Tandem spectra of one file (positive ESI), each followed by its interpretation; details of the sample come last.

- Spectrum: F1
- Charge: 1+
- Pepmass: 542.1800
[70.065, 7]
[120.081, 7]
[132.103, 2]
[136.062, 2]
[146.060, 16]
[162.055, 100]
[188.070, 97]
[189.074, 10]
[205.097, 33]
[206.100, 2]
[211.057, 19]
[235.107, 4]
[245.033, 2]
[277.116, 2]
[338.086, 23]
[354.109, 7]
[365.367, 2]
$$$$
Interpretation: Small ions: 120.081 C8H10N+, 70.065 C4H8N+. Tentative formulas, best first: C23H32N3O10S+ 0.33. Eluted at 0.9 min.

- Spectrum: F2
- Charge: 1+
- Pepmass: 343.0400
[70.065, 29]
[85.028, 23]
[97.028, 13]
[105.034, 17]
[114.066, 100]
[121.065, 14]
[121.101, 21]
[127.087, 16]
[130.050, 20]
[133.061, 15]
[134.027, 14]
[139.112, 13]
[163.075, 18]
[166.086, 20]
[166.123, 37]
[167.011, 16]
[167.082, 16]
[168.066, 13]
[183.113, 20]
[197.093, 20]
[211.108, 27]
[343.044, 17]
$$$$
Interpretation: Small ions: 139.112 C9H15O+, 130.050 C5H8NO3+, 127.087 C6H11N2O+, 121.101 C9H13+, 121.065 C8H9O+, 97.028 C5H5O2+, 85.028 C4H5O2+, 70.065 C4H8N+. Commonly read as 70.065 (proline immonium), though other structures fit. Eluted at 0.6 min.

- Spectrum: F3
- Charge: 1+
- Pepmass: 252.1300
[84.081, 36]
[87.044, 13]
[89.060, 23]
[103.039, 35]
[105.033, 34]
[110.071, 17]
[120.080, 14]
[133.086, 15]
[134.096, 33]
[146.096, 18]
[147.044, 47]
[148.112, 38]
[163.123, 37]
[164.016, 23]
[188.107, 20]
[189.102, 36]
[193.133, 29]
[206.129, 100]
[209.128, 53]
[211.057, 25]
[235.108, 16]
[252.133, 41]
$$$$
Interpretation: Small ions: 133.086 C6H13O3+, 110.071 C5H8N3+, 103.039 C4H7O3+, 89.060 C4H9O2+, 87.044 C4H7O2+, 84.081 C5H10N+. Commonly read as 110.071 (histidine immonium), 89.060 (polyethylene glycol unit), 84.081 (lysine or pipecolate immonium), though other structures fit. Eluted at 0.9 min.

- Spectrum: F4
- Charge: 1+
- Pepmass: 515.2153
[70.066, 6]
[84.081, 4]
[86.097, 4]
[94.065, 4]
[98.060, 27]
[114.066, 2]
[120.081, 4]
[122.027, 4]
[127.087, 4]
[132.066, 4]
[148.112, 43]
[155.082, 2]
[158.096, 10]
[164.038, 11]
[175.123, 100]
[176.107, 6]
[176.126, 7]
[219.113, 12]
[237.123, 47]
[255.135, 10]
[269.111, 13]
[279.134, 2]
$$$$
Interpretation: Small ions: 158.096 C11H12N+, 148.112 C10H14N+, 98.060 C5H8NO+, 70.066 C4H8N+. Eluted at 0.7 min.

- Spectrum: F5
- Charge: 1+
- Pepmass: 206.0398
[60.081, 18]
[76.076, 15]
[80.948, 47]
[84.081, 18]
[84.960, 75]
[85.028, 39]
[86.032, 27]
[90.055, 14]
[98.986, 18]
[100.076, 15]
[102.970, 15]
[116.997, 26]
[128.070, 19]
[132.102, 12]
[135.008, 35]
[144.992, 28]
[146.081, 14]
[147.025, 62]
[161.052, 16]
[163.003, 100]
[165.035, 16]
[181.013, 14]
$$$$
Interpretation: Unassigned. Eluted at 0.3 min.

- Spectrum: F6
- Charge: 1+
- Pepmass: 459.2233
[61.040, 3]
[82.065, 13] = C5H8N+
[84.081, 29] = C5H10N+
[85.029, 3]
[93.070, 3]
[114.066, 5] = C4H8N3O+
[124.076, 9] = C7H10NO+
[126.091, 25] = C7H12NO+
[146.060, 4] = C9H8NO+
[149.107, 9] = C9H13N2+
[150.091, 35] = C9H12NO+
[167.118, 100] = C9H15N2O+
[181.073, 3]
[188.071, 29] = C11H10NO2+
[205.098, 5] = C11H13N2O2+
[206.044, 5] = C10H8NO4+
[209.128, 99] = C11H17N2O2+
[213.123, 21] = C10H17N2O3+
[237.123, 40] = C12H17N2O3+
[238.127, 3]
[255.134, 82] = C12H19N2O4+
[374.673, 3]
$$$$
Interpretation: Tentative composition C23H31N4O6+. Estimated probability 0.51. Eluted at 1.0 min.

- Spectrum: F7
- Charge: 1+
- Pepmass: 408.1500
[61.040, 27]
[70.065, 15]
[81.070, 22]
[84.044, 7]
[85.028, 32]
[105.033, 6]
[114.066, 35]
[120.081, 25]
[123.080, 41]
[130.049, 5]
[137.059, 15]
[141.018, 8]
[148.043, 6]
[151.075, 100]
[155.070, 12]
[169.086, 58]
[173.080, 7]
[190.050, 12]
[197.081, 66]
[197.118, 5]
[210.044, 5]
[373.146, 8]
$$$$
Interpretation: Small ions: 155.070 C8H11O3+, 130.049 C5H8NO3+, 123.080 C8H11O+, 120.081 C8H10N+, 114.066 C4H8N3O+, 85.028 C4H5O2+, 84.044 C4H6NO+, 81.070 C6H9+, 70.065 C4H8N+. Commonly read as 120.081 (phenylalanine immonium), though other structures fit. Eluted at 1.2 min.

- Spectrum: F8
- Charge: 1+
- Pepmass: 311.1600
[60.045, 6] = C2H6NO+
[84.081, 22] = C5H10N+
[85.028, 14] = C4H5O2+
[86.096, 10] = C5H12N+
[100.075, 6] = C5H10NO+
[114.066, 12]
[120.081, 9] = C8H10N+
[122.072, 9]
[126.091, 9] = C7H12NO+
[130.050, 8] = C5H8NO3+
[130.086, 12] = C6H12NO2+
[134.060, 10] = C8H8NO+
[136.076, 8] = C8H10NO+
[140.070, 24] = C7H10NO2+
[147.091, 8] = C9H11N2+
[149.071, 27] = C8H9N2O+
[167.081, 10] = C8H11N2O2+
[180.088, 31]
[182.082, 6] = C9H12NO3+
[186.020, 22]
[207.112, 7] = C11H15N2O2+
[311.159, 100] = precursor
$$$$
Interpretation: Tentative composition C15H23N2O5+. The call may need more than this one scan. Estimated probability 0.63. Eluted at 0.9 min.

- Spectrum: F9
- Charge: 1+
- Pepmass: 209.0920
[74.024, 11] = C2H4NO2+
[84.081, 42] = C5H10N+
[87.044, 25] = C4H7O2+
[89.060, 10] = C4H9O2+
[94.065, 83] = C6H8N+ from *c1ccccc1N
[99.008, 9] = C4H3O3+
[103.039, 25] = C4H7O3+
[118.065, 11] = C8H8N+ loss of C2H5NO3
[120.044, 19] = C7H6NO+ from *C(=O)c1ccccc1N
[120.081, 17] = C8H10N+ loss of C2H3NO3
[136.076, 36] = C8H10NO+ from *CC(=O)c1ccccc1N
[146.060, 54] = C9H8NO+ loss of CH5NO2
[148.112, 100]
[149.106, 8]
[150.055, 28] = C8H8NO2+ loss of C2H5NO
[164.070, 11] = C9H10NO2+ loss of CH3NO
[166.086, 10] = C9H12NO2+ loss of HNCO
[174.055, 27] = C10H8NO2+ loss of H2O + NH3
[191.118, 23]
[192.066, 44] = C10H10NO3+ loss of NH3
[192.101, 9]
[209.094, 17] = precursor
$$$$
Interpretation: C10H12N2O3, seen as [M+H]+; assigned to Kynurenine, Nc1ccccc1C(=O)CC(N)C(=O)O. Estimated probability 0.93. Eluted at 0.6 min.
Chance of each structure for C10H12N2O3 [M+H]+: Kynurenine, Nc1ccccc1C(=O)CC(N)C(=O)O (0.93); none of these (0.07)

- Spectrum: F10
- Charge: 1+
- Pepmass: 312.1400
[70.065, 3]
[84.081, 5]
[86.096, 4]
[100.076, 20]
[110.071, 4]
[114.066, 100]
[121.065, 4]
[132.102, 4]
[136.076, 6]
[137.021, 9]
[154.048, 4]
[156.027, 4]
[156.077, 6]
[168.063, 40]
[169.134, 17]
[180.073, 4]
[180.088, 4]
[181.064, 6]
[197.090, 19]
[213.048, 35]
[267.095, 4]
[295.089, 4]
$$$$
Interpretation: Small ions: 114.066 C4H8N3O+, 100.076 C5H10NO+. Eluted at 0.4 min.

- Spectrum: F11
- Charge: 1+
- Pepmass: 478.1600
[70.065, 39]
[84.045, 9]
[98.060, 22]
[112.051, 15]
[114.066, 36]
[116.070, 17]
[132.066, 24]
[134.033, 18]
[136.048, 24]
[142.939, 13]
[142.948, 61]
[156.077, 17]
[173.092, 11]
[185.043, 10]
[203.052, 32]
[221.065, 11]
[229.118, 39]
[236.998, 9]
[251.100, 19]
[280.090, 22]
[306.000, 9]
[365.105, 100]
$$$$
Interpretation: Small ions: 173.092 C7H13N2O3+, 132.066 C5H10NO3+, 116.070 C5H10NO2+, 98.060 C5H8NO+, 84.045 C4H6NO+, 70.065 C4H8N+. Commonly read as 70.065 (proline immonium), though other structures fit. Eluted at 0.3 min.

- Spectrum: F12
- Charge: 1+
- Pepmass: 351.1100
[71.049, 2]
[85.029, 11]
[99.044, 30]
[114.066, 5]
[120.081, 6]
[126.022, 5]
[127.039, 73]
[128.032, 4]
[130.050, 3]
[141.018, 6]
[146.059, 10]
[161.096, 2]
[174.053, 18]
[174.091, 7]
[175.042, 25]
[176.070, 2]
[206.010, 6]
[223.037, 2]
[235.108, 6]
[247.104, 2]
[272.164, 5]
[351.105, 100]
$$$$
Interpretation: Small ions: 127.039 C6H7O3+, 120.081 C8H10N+, 114.066 C4H8N3O+, 99.044 C5H7O2+, 85.029 C4H5O2+. Eluted at 1.3 min.

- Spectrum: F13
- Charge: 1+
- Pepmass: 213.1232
[61.029, 5] = C2H5O2+
[61.040, 4]
[70.065, 7] = C4H8N+
[81.034, 9] = C5H5O+
[84.081, 5] = C5H10N+
[86.097, 12] = C5H12N+
[123.092, 6] = C7H11N2+ loss of C3H6O3
[135.092, 49] = C8H11N2+ loss of C2H6O3
[147.092, 6] = C9H11N2+ loss of CH6O3
[149.107, 35] = C9H13N2+ loss of CH2O2 + H2O
[150.091, 6] = C9H12NO+ loss of CH5NO2
[151.087, 9] = C8H11N2O+ loss of C2H6O2
[159.092, 4] = C10H11N2+ loss of 3 H2O
[165.102, 6] = C9H13N2O+ loss of CH4O2
[170.943, 4]
[177.102, 87] = C10H13N2O+ loss of 2 H2O
[178.106, 4]
[185.103, 4]
[194.118, 4]
[195.113, 55] = C10H15N2O2+ loss of H2O
[196.132, 3]
[213.123, 100] = precursor
$$$$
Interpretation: Ion C10H17N2O3+, likely [M+H]+ of C10H16N2O3; structure open. A better scan would help confirm this. Estimated probability 0.93. Eluted at 0.8 min.

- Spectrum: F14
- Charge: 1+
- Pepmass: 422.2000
[61.040, 50]
[75.045, 25] = C3H7O2+
[93.070, 100] = C7H9+
[95.086, 11] = C7H11+
[107.086, 30] = C8H11+
[121.102, 22] = C9H13+
[123.117, 20] = C9H15+
[133.101, 33] = C10H13+
[135.117, 9] = C10H15+
[141.019, 30] = C6H5O4+
[151.112, 56] = C10H15O+
[167.107, 37] = C10H15O2+
[169.122, 18] = C10H17O2+
[174.992, 18]
[175.112, 28] = C12H15O+
[193.001, 35]
[193.122, 56] = C12H17O2+
[211.134, 24]
[259.075, 96]
[277.085, 82]
[321.080, 10]
[363.097, 11]
$$$$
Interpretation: Tentative composition C18H32NO10+. A better scan would help confirm this. Estimated probability 0.89. Eluted at 1.7 min.

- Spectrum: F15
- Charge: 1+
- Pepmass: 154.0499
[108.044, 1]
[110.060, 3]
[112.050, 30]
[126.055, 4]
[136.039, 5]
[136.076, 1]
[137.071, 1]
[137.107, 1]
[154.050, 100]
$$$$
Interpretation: Ion C7H8NO3+, likely [M+H]+ of C7H7NO3; structure open. Eluted at 0.5 min.

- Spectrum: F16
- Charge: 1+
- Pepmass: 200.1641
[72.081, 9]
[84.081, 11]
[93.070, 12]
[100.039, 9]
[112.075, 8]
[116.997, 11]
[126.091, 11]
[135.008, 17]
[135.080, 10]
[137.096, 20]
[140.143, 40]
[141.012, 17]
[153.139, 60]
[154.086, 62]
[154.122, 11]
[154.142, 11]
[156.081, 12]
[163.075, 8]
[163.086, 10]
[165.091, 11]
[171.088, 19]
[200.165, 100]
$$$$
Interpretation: Ion C11H22NO2+, likely [M+H]+ of C11H21NO2; structure open. Eluted at 0.9 min.

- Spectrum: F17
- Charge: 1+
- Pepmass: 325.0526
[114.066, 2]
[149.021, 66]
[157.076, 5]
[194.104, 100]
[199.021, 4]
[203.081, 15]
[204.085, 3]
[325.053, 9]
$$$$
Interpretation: Tentative composition C12H14NaO9+. Another ion of the same compound would help confirm this. Much of the strong signal is not assigned to this ion. Eluted at 0.4 min.

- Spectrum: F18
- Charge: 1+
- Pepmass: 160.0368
[55.055, 5] = C4H7+
[60.081, 17]
[83.049, 6] = C5H7O+ loss of C2NNaO
[100.076, 6]
[101.060, 20]
[116.047, 100] = C6H7NNa+ loss of CO2
[117.050, 3]
[142.086, 3]
[160.037, 15] = precursor
$$$$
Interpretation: Ion C7H7NNaO2+, likely [M+Na]+ of C7H7NO2; structure open. Estimated probability 0.84. Eluted at 0.3 min.
Chance of each structure for C7H7NO2 [M+Na]+: 2-Pyridylacetic acid, O=C(O)Cc1ccccn1 (0.07); phenylcarbamic acid, O=C(O)Nc1ccccc1 (0.05); none of these (0.88)

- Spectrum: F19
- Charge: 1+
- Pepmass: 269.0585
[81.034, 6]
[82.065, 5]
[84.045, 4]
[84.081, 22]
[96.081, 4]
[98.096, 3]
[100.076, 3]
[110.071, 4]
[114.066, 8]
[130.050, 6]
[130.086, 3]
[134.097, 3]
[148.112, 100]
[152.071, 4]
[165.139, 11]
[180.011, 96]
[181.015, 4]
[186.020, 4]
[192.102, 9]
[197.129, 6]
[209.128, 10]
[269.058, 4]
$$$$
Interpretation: Small ions: 130.050 C5H8NO3+, 84.081 C5H10N+, 81.034 C5H5O+. Commonly read as 84.081 (lysine or pipecolate immonium), though other structures fit. Eluted at 0.5 min.

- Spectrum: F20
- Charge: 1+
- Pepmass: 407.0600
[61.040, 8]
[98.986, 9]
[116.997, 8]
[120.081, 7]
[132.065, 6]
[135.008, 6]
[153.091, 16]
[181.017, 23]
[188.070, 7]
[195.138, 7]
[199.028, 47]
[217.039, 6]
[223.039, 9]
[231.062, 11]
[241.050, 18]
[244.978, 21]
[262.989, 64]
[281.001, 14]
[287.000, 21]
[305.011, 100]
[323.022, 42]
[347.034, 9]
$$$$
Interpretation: Small ions: 132.065 C5H10NO3+, 120.081 C8H10N+. Tentative formulas, best first: C19H14ClF2N2O4+ 0.09. Eluted at 1.7 min.

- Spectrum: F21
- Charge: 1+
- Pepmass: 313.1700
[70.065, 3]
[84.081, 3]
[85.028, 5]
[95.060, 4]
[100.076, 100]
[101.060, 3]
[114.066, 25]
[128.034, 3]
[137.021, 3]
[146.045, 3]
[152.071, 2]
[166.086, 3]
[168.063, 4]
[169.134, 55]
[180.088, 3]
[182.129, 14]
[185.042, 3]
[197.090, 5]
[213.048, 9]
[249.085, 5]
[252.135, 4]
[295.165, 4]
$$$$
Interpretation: Small ions: 169.134 C9H17N2O+, 114.066 C4H8N3O+, 100.076 C5H10NO+, 85.028 C4H5O2+. Eluted at 0.4 min.

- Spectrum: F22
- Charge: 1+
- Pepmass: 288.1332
[60.081, 9] = C3H10N+
[81.070, 20] = C6H9+
[84.044, 20] = C4H6NO+
[84.081, 8] = C5H10N+
[85.029, 64] = C4H5O2+
[95.085, 10] = C7H11+
[99.080, 25] = C6H11O+
[109.065, 9] = C7H9O+
[109.076, 69] = C6H9N2+
[123.081, 8] = C8H11O+
[126.102, 20] = C6H12N3+
[127.075, 24] = C7H11O2+
[130.050, 28] = C5H8NO3+
[147.076, 12] = C5H11N2O3+
[153.066, 11] = C7H9N2O2+
[170.092, 18] = C7H12N3O2+
[183.113, 17] = C9H15N2O2+
[212.112, 11]
[229.121, 11] = C13H15N3O+•
[231.085, 8]
[244.144, 15] = C14H18N3O+ loss of CO2
[288.134, 100] = precursor
$$$$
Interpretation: Tentative composition C15H18N3O3+. Estimated probability 0.64. Eluted at 0.8 min.

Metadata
Source: Homo sapiens
Instrument: Q Exactive
Preparation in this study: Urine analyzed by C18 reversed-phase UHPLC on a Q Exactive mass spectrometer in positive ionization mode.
Clinical group: healthy
Material: urine
Method: C18 RP-UHPLC positive mode, Q Exactive
Data set: SEED Grants - - Urine
Accession: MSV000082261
